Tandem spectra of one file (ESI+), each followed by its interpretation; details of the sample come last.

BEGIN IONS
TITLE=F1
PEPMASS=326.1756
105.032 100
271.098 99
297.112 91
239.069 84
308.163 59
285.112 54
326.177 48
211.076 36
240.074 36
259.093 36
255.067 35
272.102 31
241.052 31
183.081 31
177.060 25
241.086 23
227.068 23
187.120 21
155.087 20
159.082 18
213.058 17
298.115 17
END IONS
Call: Ion C20H24NO3+, likely [M+H]+ of C20H23NO3; structure open. Some main peaks are unassigned, so the spectrum may be mixed. Elutes at 221 s.

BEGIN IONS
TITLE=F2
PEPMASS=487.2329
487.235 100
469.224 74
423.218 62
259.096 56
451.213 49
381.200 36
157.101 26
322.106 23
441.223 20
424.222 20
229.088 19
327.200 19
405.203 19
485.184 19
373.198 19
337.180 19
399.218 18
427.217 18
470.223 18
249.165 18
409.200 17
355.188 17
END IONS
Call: Composition C27H35O8+; not identified further. Elutes at 224 s.

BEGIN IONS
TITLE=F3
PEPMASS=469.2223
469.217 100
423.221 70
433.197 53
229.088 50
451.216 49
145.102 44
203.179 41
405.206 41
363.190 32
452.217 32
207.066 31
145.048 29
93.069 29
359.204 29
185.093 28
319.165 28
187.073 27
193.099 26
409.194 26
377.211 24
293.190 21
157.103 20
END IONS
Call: Mass differences fit CH2O2 + H2O to 405.206, C6H8O6 to 293.190. Elutes at 224 s.

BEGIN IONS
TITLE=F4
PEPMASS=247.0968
189.054 100 C11H9O3+ loss of C3H6O
247.096 42 C14H15O4+ precursor
131.050 20
192.039 12
190.057 9
245.077 6
230.090 4
203.036 4
163.034 3
173.933 3
132.053 3
159.044 3
231.066 2
219.091 2
211.107 2
174.062 2
173.014 2
229.091 2
136.929 2
145.063 2
175.072 2
130.966 2
END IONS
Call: Best ion formula, uncertain: C14H15O4+. This ion alone may not settle the call. (p = 0.75). Elutes at 224 s.

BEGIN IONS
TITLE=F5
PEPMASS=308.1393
120.045 100 C7H6NO+
191.082 24 C10H11N2O2+
308.141 15 C18H18N3O2+ precursor
163.084 9
189.101 9
171.092 6 C11H11N2+
121.049 6
267.065 6
130.067 4
290.135 3
192.086 2
190.109 2
289.092 2
172.098 2
92.048 2
145.076 2
156.071 2
285.082 2
229.124 2
179.100 2
205.064 2
215.092 1
END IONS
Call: Ion C18H18N3O2+, likely [M+H]+ of C18H17N3O2; structure open. A better scan would help confirm this. (p = 0.77). Elutes at 225 s.

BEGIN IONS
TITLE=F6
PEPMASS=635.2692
207.064 100 C9H12NaO4+
290.128 86 C18H19NaO2+•
473.217 85
367.188 73 C21H28NaO4+
455.204 52 C24H32NaO7+
175.040 48 C10H7O3+
351.249 40
127.040 39 C6H7O3+
385.198 39 C21H30NaO5+
169.099 34
474.220 33
229.083 32 C12H14NaO3+
217.121 31 C12H18NaO2+
633.239 31
179.083 30
161.059 30
589.257 30
387.272 29
177.057 29
95.048 27 C6H7O+
203.067 27
171.082 26
END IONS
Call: Best ion formula, uncertain: C30H44NaO13+. (p = 0.81). Elutes at 225 s.

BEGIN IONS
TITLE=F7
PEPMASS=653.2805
473.217 100 C26H33O8+
207.064 91 C11H11O4+
175.039 58 C10H7O3+
491.230 42 C26H35O9+
245.080 39 C14H13O4+
161.059 33
651.309 33
367.195 26 C16H31O9+
143.085 24 C11H11+
213.132 24
203.067 23
494.118 23
195.116 23 C15H15+
385.208 22 C16H33O10+
267.102 22 C17H15O3+
285.111 22
145.101 21 C11H13+
159.112 21
229.087 21 C14H13O3+
653.271 19
571.304 19
283.136 18
END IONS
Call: Best ion formula, uncertain: C32H45O14+. (p = 0.59). Elutes at 226 s.

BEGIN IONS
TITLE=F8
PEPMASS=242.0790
242.079 100 C12H13NNaO3+ precursor
203.070 39 C12H11O3+ loss of H2NNa
191.033 15
227.065 13
212.045 11 C11H9NaO3+•
230.056 10
203.034 9
187.040 8 C11H7O3+ loss of CH6NNa
184.050 7 C10H9NaO2+•
160.051 7 C8H9NaO2+•
175.037 6 C8H8NaO3+ loss of C4H5N
213.055 6
171.080 5 C12H11O+ loss of H2NNaO2
199.075 5
128.061 5
131.051 4
189.055 4 C11H9O3+ loss of CH4NNa
147.044 4 C9H7O2+ loss of C3H6NNaO
143.085 4 C11H11+ loss of CH2NNaO3
141.069 4
215.034 3
145.065 2 C10H9O+ loss of C2H4NNaO2
END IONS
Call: Best ion formula, uncertain: C12H13NNaO3+. This ion alone may not settle the call. (p = 0.84). Elutes at 227 s.

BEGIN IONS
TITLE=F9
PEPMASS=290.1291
290.129 100 C18H16N3O+ precursor
130.065 48 C9H8N+
233.107 30 C16H13N2+ loss of C2H3NO
200.108 9
273.064 8
234.110 6
161.071 5 C9H9N2O+
288.091 5
258.038 5
230.045 4
131.070 4
230.084 3
270.154 3
198.079 3
142.067 3
229.088 3
201.108 3
165.052 3
171.090 2
231.089 2
251.070 2
247.084 2
END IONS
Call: Ion C18H16N3O+, likely [M+H]+ of C18H15N3O; structure open. A better scan would help confirm this. (p = 0.76). Elutes at 227 s.
Candidates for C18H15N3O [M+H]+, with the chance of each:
  2-(1H-indol-3-ylmethyl)-3-methyl-2,7-naphthyridin-1-one, Cc1cc2ccncc2c(=O)n1Cc1c[nH]c2ccccc12 (10%)
  2-[2-(1H-indol-3-yl)ethyl]-3H-quinazolin-4-one, O=c1[nH]c(CCc2c[nH]c3ccccc23)nc2ccccc12 (4%)
  not listed (86%)

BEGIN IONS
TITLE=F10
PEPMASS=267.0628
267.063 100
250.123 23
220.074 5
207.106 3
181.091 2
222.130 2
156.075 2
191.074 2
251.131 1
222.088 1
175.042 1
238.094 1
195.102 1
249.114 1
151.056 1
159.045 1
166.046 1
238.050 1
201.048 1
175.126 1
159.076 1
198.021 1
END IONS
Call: Best ion formula, uncertain: C14H12NaO4+. This ion alone may not settle the call. Elutes at 227 s.

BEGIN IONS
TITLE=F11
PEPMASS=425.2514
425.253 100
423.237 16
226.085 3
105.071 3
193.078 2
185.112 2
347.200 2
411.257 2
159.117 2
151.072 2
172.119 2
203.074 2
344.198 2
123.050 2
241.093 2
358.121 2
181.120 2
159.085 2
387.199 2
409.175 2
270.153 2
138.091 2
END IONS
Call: By mass alone: 172.119 C6H14N5O+, 159.117 C12H15+, 138.091 C8H12NO+. Elutes at 230 s.

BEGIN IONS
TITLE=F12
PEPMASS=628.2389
242.118 100 C15H16NO2+
628.242 98 C32H38NO12+ precursor
207.066 39 C11H11O4+
260.129 36 C15H18NO3+
209.081 25 C11H13O4+
188.070 22 C11H10NO2+
175.039 21 C10H7O3+
243.121 16
167.070 8 C9H11O3+
224.106 8
261.134 7
149.060 7 C9H9O2+
191.072 6
177.050 6
147.043 6
200.071 5 C12H10NO2+
176.043 5
385.132 5
181.051 5 C9H9O4+
235.101 4
134.062 4
351.109 4
END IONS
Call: Best ion formula, uncertain: C32H38NO12+. Likely class: Cinnamic acids and derivatives. (p = 0.69). Elutes at 230 s.

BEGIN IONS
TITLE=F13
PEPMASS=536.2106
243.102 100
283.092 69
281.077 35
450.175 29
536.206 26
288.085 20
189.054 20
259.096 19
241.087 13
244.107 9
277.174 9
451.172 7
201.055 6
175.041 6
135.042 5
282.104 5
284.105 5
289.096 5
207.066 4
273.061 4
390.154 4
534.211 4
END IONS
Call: Formula candidates: C22H38N3O8S2+, score 0.23. Elutes at 232 s.

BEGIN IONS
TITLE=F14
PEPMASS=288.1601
204.066 100 C11H10NO3+ loss of C6H12
288.160 72 C17H22NO3+ precursor
156.081 31 C11H10N+
198.094 23
219.091 19
272.128 11 C16H18NO3+ loss of CH4
205.067 11
81.034 10 C5H5O+
157.084 8
175.061 7
268.135 7
154.065 6 C11H8N+
226.088 6
181.088 5
199.090 5
176.070 4 C10H10NO2+
229.090 4
242.084 4
259.104 3
241.100 3
245.078 3
286.108 3
END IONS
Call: Ion C17H22NO3+, likely [M+H]+ of C17H21NO3; structure open. (p = 0.84). Elutes at 234 s.

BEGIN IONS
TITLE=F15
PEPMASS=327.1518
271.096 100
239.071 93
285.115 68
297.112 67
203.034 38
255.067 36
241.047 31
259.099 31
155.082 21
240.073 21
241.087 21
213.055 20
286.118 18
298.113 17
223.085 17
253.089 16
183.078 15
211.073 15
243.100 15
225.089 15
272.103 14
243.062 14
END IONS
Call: By mass alone: 155.082 C7H11N2O2+. Elutes at 235 s.

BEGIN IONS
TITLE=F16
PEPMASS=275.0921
205.050 100 C11H9O4+ loss of C4H6O
275.092 65 C15H15O5+ precursor
257.082 30
214.064 17
242.057 13
258.083 8
202.088 7
177.056 7
206.051 6
189.055 6 C11H9O3+ loss of C4H6O2
243.061 4
233.080 4
201.089 4
203.090 3
232.073 3
229.087 3
226.086 3
169.064 3
198.064 3
243.104 3
219.062 3
247.100 3
END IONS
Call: Ion C15H15O5+, likely [M+H]+ of C15H14O5; structure open. Likely class: Coumarins and derivatives. (p = 0.86). Elutes at 237 s.

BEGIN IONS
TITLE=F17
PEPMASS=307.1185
221.045 100 C11H9O5+ loss of C5H10O
307.117 79 C16H19O6+ precursor
178.026 11 C9H6O4+•
193.012 8
219.030 7 C11H7O5+ loss of C5H12O
222.048 7
242.063 5
275.090 5
289.112 5
203.033 4 C11H7O4+
261.080 4
120.048 4
177.060 4
257.090 3
175.042 3
231.066 3
244.073 3
245.054 3
291.133 3
134.063 3
194.017 3
206.835 2
END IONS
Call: Ion C16H19O6+, likely [M+H]+ of C16H18O6; structure open. (p = 0.83). Elutes at 238 s.

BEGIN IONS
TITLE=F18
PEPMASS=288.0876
288.087 100 C15H14NO5+ precursor
273.063 56 C14H11NO5+•
258.038 24
230.045 16 C12H8NO4+ loss of C3H6O
217.049 15 C12H9O4+ loss of C3H5NO
255.053 11 C14H9NO4+•
256.064 9
130.064 8
244.061 8 C13H10NO4+ loss of C2H4O
229.092 7
188.034 6 C10H6NO3+
245.075 5
272.058 5
227.062 5
175.041 5
178.080 3
233.086 3
219.061 3
161.075 3
274.068 3
202.024 3
200.070 3 C12H10NO2+ loss of C3H4O3
END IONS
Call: Ion C15H14NO5+, likely [M+H]+ of C15H13NO5; structure open. A better scan would help confirm this. (p = 0.75). Elutes at 238 s.
Candidates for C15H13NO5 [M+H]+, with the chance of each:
  Citrusinine II, COc1c(O)cc(O)c2c(=O)c3cccc(O)c3n(C)c12 (17%)
  Grandisine III, COc1c(O)ccc2c(=O)c3c(O)cc(O)cc3n(C)c12 (7%)
  1,3,5-trihydroxy-2-methoxy-10-methylacridin-9-one, COc1c(O)cc2c(c1O)c(=O)c1cccc(O)c1n2C (4%)
  not listed (72%)

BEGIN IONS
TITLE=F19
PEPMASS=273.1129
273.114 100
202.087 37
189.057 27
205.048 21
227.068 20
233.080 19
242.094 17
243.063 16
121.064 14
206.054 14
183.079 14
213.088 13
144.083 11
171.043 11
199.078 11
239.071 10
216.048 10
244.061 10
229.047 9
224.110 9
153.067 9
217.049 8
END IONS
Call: Mass differences fit C4H8 to 217.049. Elutes at 239 s.

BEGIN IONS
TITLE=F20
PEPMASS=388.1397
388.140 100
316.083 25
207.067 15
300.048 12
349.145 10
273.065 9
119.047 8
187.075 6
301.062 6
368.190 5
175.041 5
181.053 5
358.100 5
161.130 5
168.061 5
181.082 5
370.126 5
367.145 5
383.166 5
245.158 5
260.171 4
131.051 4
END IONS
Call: Best ion formula, uncertain: C20H22NO7+. Elutes at 240 s.

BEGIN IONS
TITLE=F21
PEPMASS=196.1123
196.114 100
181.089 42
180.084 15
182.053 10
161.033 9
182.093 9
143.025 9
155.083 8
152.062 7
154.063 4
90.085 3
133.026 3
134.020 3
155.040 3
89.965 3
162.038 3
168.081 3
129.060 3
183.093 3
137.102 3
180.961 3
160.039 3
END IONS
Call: Ion C14H14N+, likely [M+H]+ of C14H13N; structure open. Elutes at 241 s.

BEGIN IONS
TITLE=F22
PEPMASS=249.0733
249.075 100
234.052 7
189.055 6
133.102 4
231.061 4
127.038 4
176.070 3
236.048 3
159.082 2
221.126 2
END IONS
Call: Composition C11H14NaO5+; not identified further. This ion alone may not settle the call. Elutes at 241 s.

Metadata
Sample origin: Citrus sinensis
Acquired on: maXis 4G
Preparation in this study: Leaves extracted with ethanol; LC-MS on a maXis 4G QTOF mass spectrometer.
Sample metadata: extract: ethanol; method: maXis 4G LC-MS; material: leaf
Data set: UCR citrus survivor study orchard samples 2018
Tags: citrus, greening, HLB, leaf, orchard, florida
